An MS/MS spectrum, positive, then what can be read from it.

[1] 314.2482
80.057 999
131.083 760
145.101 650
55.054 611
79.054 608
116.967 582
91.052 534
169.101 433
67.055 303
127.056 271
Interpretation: Assigned ions: 145.101 C11H13+, 79.054 C6H7+, 55.054 C4H7+. Ion formula probably C21H32NO+. Much of the strong signal is not assigned to this ion. Retention time: 0.9 min.

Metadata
Source: Tunicata
MS platform: 6545 Q-TOF LC/MS
Preparation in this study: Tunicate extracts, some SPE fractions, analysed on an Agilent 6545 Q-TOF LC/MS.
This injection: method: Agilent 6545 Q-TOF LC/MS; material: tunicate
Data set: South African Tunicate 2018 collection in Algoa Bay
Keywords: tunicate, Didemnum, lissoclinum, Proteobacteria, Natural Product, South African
